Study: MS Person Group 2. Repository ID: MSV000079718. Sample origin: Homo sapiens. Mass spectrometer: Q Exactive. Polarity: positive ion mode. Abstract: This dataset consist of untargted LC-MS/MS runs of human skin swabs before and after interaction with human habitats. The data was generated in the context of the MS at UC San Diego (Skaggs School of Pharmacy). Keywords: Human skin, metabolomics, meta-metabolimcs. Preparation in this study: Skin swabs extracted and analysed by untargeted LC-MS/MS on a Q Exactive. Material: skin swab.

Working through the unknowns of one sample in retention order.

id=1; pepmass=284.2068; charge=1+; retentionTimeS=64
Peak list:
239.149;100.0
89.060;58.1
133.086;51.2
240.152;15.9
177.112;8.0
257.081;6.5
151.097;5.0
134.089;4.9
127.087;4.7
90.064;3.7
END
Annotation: Tentatively 3,6,9,12,15-Pentaoxaheptadecan-1-ol, CCOCCOCCOCCOCCOCCO (C12H26O6, [M+NH4]+). Class: Organooxygen compounds. Confidence 0.53.
Structure candidates for C12H26O6 [M+NH4]+, most likely first: 3,6,9,12,15-Pentaoxaheptadecan-1-ol, CCOCCOCCOCCOCCOCCO, p=0.53 | not listed, p=0.47
Peak formulas, by exact mass: 89.060 C4H9O2+ | 133.086 C6H13O3+ | 151.097 C6H15O4+ | 239.149 C10H23O6+

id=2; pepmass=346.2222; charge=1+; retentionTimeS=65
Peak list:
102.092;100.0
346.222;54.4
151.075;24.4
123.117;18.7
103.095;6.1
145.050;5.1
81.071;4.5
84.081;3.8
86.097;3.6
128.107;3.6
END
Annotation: C17H32NO6+; most likely C17H31NO6 as [M+H]+. No structure assigned. This scan alone may not settle the call. Confidence 0.86.
Structure candidates for C17H31NO6 [M+H]+, most likely first: CC1(C)CC(OC(=O)CCC(=O)OCCO)CC(C)(C)N1CCO (in silico), p=0.13 | CC1(C)CC(OCCOC(=O)CCC(=O)O)CC(C)(C)N1CCO (in silico), p=0.04 | not listed, p=0.83
Peak formulas, by exact mass: 81.071 C6H9+ | 102.092 C5H12NO+ | 123.117 C9H15+ | 145.050 C6H9O4+ | 151.075 C9H11O2+ | 346.222 C17H32NO6+ (precursor)

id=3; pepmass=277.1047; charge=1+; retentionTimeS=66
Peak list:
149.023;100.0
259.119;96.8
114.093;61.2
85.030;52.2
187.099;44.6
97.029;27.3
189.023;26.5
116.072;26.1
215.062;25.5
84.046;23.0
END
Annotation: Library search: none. No formula scored well. By mass alone: 97.029 C5H5O2+.

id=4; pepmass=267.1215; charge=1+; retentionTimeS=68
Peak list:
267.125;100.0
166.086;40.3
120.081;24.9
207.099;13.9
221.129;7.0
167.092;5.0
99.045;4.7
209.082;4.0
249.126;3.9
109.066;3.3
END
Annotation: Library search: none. No formula scored well. By mass alone: 120.081 C8H10N+, 99.045 C5H7O2+. Often a marker: 120.081 (phenylalanine immonium); isomers are possible.

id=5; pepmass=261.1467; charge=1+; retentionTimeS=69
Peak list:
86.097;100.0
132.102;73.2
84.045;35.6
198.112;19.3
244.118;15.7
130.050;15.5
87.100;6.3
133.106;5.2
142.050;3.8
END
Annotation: [M+H]+ of C11H20N2O5; a weak lead is gamma-Glutamylleucine, CC(C)CC(NC(=O)CCC(N)C(=O)O)C(=O)O or something close to it. Confidence 0.66.
Structure candidates for C11H20N2O5 [M+H]+, most likely first: gamma-Glutamylleucine, CC(C)CC(NC(=O)CCC(N)C(=O)O)C(=O)O, p=0.38 | gamma-Glu-Ile, CCC(C)C(NC(=O)CCC(N)C(=O)O)C(=O)O, p=0.11 | 2-[[(4S)-4-amino-4-carboxybutanoyl]amino]hexanoic acid, CCCCC(NC(=O)CCC(N)C(=O)O)C(=O)O, p=0.03 | not listed, p=0.48
Peak formulas, by exact mass: 84.045 C4H6NO+ | 86.097 C5H12N+ | 130.050 C5H8NO3+ | 132.102 C6H14NO2+ | 198.112 C10H16NO3+ | 244.118 C11H18NO5+

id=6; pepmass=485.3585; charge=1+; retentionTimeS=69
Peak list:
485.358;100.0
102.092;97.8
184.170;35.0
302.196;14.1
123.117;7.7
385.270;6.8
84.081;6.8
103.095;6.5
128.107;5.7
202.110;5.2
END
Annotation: [M+H]+ of C26H48N2O6, probably CC1(C)CC(OC(=O)CCC(=O)OC2CC(C)(C)N(CCO)C(C)(C)C2)CC(C)(C)N1CCO. Class: Piperidines. Confidence 0.71.
Structure candidates for C26H48N2O6 [M+H]+, most likely first: CC1(C)CC(OC(=O)CCC(=O)OC2CC(C)(C)N(CCO)C(C)(C)C2)CC(C)(C)N1CCO, p=0.71 | CCON1C(C)(C)CC(OC(=O)CCC(=O)OC2CC(C)(C)N(OCC)C(C)(C)C2)CC1(C)C, p=0.04 | not listed, p=0.25
Peak formulas, by exact mass: 84.081 C5H10N+ tetrahydropyridinium (piperidine type) | 102.092 C5H12NO+ | 123.117 C9H15+ | 128.107 C7H14NO+ | 184.170 C11H22NO+ | 302.196 C15H28NO5+ | 385.270 C20H37N2O5+ | 485.358 C26H49N2O6+ (precursor)

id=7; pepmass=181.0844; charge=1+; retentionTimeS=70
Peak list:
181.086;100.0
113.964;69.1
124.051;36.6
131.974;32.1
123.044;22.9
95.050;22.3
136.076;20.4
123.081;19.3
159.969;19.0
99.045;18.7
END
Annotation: C10H13O3+; most likely C10H12O3 as [M+H]+. No structure assigned.

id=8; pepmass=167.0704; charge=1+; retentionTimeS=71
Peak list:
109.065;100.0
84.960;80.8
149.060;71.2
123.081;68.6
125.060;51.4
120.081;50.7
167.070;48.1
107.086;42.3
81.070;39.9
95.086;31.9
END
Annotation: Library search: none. No formula scored well. Neutral losses: H2O to 149.060, C2H2O to 125.060, C3H2O3 to 81.070. By mass alone: 125.060 C7H9O2+, 109.065 C7H9O+, 107.086 C8H11+, 95.086 C7H11+, 81.070 C6H9+.
